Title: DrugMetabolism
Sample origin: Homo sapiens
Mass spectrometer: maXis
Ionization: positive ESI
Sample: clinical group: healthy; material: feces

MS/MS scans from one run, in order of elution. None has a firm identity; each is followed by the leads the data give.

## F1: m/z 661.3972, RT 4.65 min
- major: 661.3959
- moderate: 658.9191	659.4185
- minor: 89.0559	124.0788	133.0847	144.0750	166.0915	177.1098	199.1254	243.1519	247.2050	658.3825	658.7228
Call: Best ion formula, uncertain: C30H61O15+.

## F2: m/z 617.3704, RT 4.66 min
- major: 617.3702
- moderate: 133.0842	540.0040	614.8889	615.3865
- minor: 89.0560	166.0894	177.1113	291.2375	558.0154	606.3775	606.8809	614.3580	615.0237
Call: Best ion formula, uncertain: C28H57O14+. This scan alone may not settle the call.

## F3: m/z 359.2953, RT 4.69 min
- major: 359.2962 [C24H39O2+ precursor]
- moderate: 109.0998 [C8H13+]	135.1159 [C10H15+]	149.1322 [C11H17+]	163.0743 [C10H11O2+]	163.1471 [C12H19+]	177.1650	189.1645 [C14H21+]	195.1367 [C12H19O2+]	209.1557	245.2263 [C18H29+]	249.1862 [C16H25O2+]	323.2777	341.2845 [C24H37O+ loss of H2O]
Call: [M+H-H2O]+ of C24H40O3; best candidate, uncertain: Lithocholic acid, CC(CCC(=O)O)C1CCC2C3CCC4CC(O)CCC4(C)C3CCC12C. Class: Steroids and steroid derivatives.
Candidates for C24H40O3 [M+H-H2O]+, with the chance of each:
51% Lithocholic acid, CC(CCC(=O)O)C1CCC2C3CCC4CC(O)CCC4(C)C3CCC12C
4% CC(CCC(=O)O)C1CCC2C3CCC4(O)CCCCC4(C)C3CCC12C
4% CC(CCC(=O)O)C1CCC2C3CCC4CCCC(O)C4(C)C3CCC12C
41% not listed

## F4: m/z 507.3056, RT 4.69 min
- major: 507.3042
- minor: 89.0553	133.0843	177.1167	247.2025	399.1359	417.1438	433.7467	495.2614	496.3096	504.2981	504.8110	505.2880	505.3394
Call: Not annotated.

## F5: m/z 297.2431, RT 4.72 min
- major: 169.1240	169.1576 [C11H21O+]	183.1373 [C11H19O2+]	251.2394	279.2340
- moderate: 109.0999 [C8H13+]	127.1088	139.1103 [C9H15O+]	184.1393	195.1403	252.2429	255.2145	261.2201 [C18H29O+ loss of 2 H2O]	280.2356
Call: Composition C18H33O3+; not identified further. This scan alone may not settle the call.

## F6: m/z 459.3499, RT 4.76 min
- major: 165.0909 [C10H13O2+]	457.3149	459.3459 [C29H47O4+ precursor]
- moderate: 104.9789	126.0915	151.1493	164.1497	166.0929	241.1895	309.0887	430.1517	441.3330 [C29H45O3+ loss of H2O]	452.0833	456.3219
Call: C29H47O4+; most likely C29H46O4 as [M+H]+. No structure assigned. Class: Prenol lipids. This scan alone may not settle the call.

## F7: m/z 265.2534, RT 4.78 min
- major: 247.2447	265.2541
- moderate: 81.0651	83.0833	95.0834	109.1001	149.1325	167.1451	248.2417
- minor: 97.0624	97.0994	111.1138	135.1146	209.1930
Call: Composition C18H33O+; not identified further.

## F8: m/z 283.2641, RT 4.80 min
- major: 95.0834 [C7H11+]	97.0990 [C7H13+]	111.0770	111.1145	125.0937	135.1144	139.1108 [C9H15O+]	149.1306 [C11H17+]	163.1468	167.1442	177.1645	181.1582 [C12H21O+]	247.2435 [C18H31+ loss of 2 H2O]	265.2540 [C18H33O+ loss of H2O]
Call: Likely the lipid FA 18:1 (C18H34O2, [M+H]+).

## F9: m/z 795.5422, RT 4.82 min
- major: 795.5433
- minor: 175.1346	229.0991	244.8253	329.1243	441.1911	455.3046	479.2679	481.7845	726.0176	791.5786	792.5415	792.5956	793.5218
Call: Best ion formula, uncertain: C39H80NaO14+. This ion alone may not settle the call.

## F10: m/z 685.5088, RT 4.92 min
- major: 89.0561	133.0836 [C6H13O3+]	177.1124 [C8H17O4+]	685.5110 [C35H73O12+ precursor]
- moderate: 183.2075	221.1357 [C10H21O5+]	227.2395	265.1650 [C12H25O6+]	309.1860 [C21H25O2+]	315.2917	325.2044	445.2352	503.3067 [C22H47O12+]	641.4928
Call: Tentatively CCCCCCCCCCCCCOCCOCCOCCOCCOCCOCCOCCOCCOCCOCCOCCO or a related isomer (C35H72O12, [M+H]+). Class: Organooxygen compounds.
Candidates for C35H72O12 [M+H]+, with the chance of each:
37% CCCCCCCCCCCCCOCCOCCOCCOCCOCCOCCOCCOCCOCCOCCOCCO
4% CC(C)CCCCCCCCCCOCCOCCOCCOCCOCCOCCOCCOCCOCCOCCOCCO
59% not listed

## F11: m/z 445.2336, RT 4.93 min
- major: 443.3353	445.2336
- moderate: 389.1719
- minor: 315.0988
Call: Best ion formula, uncertain: C20H39NaO7P+.

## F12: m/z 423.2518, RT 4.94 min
- major: 180.9892 [C4H6O6P+]	237.0520 [C8H14O6P+]
- moderate: 152.9932 [C3H6O5P+]	162.9786 [C4H4O5P+]	199.0000	255.0626 [C8H16O7P+]	293.1157 [C12H22O6P+]	311.1260 [C12H24O7P+]	349.1795 [C16H30O6P+ loss of C4H10O]	367.1881 [C16H32O7P+ loss of C4H8]	423.2514 [C20H40O7P+ precursor]
- minor: 134.9823 [C3H4O4P+]
Call: [M+H]+ of C20H39O7P, probably dibutyl 2-dibutoxyphosphorylbutanedioate, CCCCOC(=O)CC(C(=O)OCCCC)P(=O)(OCCCC)OCCCC.
Candidates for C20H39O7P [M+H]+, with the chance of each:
76% dibutyl 2-dibutoxyphosphorylbutanedioate, CCCCOC(=O)CC(C(=O)OCCCC)P(=O)(OCCCC)OCCCC
24% not listed

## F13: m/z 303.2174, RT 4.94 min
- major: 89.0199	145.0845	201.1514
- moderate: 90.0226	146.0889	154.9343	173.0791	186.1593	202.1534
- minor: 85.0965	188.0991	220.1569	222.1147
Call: Composition C16H31O5+; not identified further. This scan alone may not settle the call. Much of the strong signal is not assigned to this ion.

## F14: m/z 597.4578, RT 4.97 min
- major: 89.0552	133.0844 [C6H13O3+]	177.1111 [C8H17O4+]	183.2082 [C13H27+]	271.2676	415.2555 [C18H39O10+]	597.4557 [C31H65O10+ precursor]
- moderate: 85.0961	90.0617	127.1456	131.0658	221.1358 [C10H21O5+]	265.1658 [C12H25O6+]	315.2911 [C19H39O3+]
Call: C31H65O10+; most likely C31H64O10 as [M+H]+. No structure assigned. Class: Organooxygen compounds.
Candidates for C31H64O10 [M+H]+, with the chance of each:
35% CCCCCCCCCCCCCOCCOCCOCCOCCOCCOCCOCCOCCOCCO
4% CCCCCCCCCCC(C)COCCOCCOCCOCCOCCOCCOCCOCCOCCO
4% CC(C)CCCCCCCCCCOCCOCCOCCOCCOCCOCCOCCOCCOCCO
3% CCCCCCCC(CCCCC)OCCOCCOCCOCCOCCOCCOCCOCCOCCO
54% not listed

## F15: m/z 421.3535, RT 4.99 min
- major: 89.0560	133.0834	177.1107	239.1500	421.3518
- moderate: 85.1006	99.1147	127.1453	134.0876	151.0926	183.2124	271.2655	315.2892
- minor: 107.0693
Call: Composition C23H49O6+; not identified further. This scan alone may not settle the call.

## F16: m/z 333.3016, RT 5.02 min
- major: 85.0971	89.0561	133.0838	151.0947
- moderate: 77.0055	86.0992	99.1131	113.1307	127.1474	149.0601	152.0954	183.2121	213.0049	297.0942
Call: Best ion formula, uncertain: C19H41O4+. This scan alone may not settle the call.

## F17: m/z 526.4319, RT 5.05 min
- major: 89.0565	133.0835	177.1120	327.2022 [C14H31O8+]	509.4052 [C27H57O8+ loss of NH3]	510.4117	526.4344 [C27H60NO8+ precursor]
- moderate: 113.1301	134.0861	183.2112 [C13H27+]	221.1368	271.2665	283.1762	315.2874
Call: C27H60NO8+; most likely C27H56O8 as [M+NH4]+. No structure assigned. Class: Organooxygen compounds.
Candidates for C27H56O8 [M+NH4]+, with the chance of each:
23% CCCCCCCCCCCCCOCCOCCOCCOCCOCCOCCOCCO
16% CC(C)CCCCCCCCCCOCCOCCOCCOCCOCCOCCOCCO
61% not listed

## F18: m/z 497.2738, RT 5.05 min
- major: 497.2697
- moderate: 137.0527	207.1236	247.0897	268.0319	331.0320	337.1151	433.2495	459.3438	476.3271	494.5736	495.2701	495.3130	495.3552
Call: Composition C24H42NaO9+; not identified further. This ion alone may not settle the call.

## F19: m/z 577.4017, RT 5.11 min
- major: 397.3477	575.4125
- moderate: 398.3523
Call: Best ion formula, uncertain: C34H54N2NaO4+. This ion alone may not settle the call. Much of the strong signal is not assigned to this ion.

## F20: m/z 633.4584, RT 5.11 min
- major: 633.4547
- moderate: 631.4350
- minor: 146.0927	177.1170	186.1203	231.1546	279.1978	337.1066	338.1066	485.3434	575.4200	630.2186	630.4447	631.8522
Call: Best ion formula, uncertain: C32H66NaO10+. This ion alone may not settle the call.

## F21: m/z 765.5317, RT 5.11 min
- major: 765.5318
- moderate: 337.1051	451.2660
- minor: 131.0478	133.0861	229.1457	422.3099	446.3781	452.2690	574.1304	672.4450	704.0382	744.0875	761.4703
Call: Best ion formula, uncertain: C42H79NaO8P+. This ion alone may not settle the call.

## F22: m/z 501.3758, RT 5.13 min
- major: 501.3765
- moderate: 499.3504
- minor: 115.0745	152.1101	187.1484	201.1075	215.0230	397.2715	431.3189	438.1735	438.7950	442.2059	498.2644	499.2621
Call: Best ion formula, uncertain: C26H54NaO7+. This ion alone may not settle the call.

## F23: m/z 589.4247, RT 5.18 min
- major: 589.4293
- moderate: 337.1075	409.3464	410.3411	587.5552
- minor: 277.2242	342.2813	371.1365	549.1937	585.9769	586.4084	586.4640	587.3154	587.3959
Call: Best ion formula, uncertain: C30H62NaO9+. This ion alone may not settle the call.

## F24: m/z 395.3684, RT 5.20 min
- major: 395.3682 [C29H47+ precursor]
- moderate: 81.0662	133.1012 [C10H13+]	145.1013 [C11H13+]	147.1149 [C11H15+]	159.1159 [C12H15+]
- minor: 97.0986	151.1468 [C11H19+]	213.1660	247.2406 [C18H31+]	255.2088 [C19H27+]	275.2738 [C20H35+]	297.2590 [C22H33+ loss of C7H14]	337.1082
Call: Best ion formula, uncertain: C29H47+. Class: Steroids and steroid derivatives.
Candidates, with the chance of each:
19% Ikshusterol, CCC(CCC(C)C1CCC2C3C(O)C=C4CC(O)CCC4(C)C3CCC12C)C(C)C as [M+H-2H2O]+
4% Stigmast-4-ene-3,6-diol, CCC(CCC(C)C1CCC2C3CC(O)C4=CC(O)CCC4(C)C3CCC12C)C(C)C as [M+H-2H2O]+
4% CCC(CCC(C)C1CCC2C3C=CC4=CC=CCC4(C)C3CCC12C)C(C)C as [M+H]+
73% not listed

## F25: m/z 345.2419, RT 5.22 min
- major: 163.0757 [C10H11O2+]	345.2422
- minor: 127.1497	164.0768	261.1630	261.8958	265.0033	318.1928	326.2894	343.2407
Call: C20H34NaO3+; most likely C20H34O3 as [M+Na]+. No structure assigned. This ion alone may not settle the call.

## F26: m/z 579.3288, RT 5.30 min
- major: 180.9902 [C4H6O6P+]	234.9991	237.0530	262.9935	293.1158	319.0581	375.1292	393.1353	449.1872 [C20H34O9P+]	450.2067	505.2524 [C24H42O9P+ loss of C4H10O]	523.2669 [C24H44O10P+ loss of C4H8]	577.3685	579.3330 [C28H52O10P+ precursor]
Call: C28H52O10P+; most likely C28H51O10P as [M+H]+. No structure assigned. This ion alone may not settle the call.

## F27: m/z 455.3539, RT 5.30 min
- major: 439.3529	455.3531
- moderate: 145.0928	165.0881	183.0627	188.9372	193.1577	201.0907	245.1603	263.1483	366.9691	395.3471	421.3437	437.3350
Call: Best ion formula, uncertain: C30H47O3+.

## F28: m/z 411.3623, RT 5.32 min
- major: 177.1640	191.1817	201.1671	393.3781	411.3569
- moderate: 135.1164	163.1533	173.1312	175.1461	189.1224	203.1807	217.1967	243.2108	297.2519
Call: Best ion formula, uncertain: C29H47O+. This scan alone may not settle the call.

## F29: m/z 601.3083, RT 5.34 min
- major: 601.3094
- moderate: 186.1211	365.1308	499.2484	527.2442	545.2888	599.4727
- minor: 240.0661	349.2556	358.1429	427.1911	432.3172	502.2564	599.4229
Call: Best ion formula, uncertain: C28H51NaO10P+. This scan alone may not settle the call.
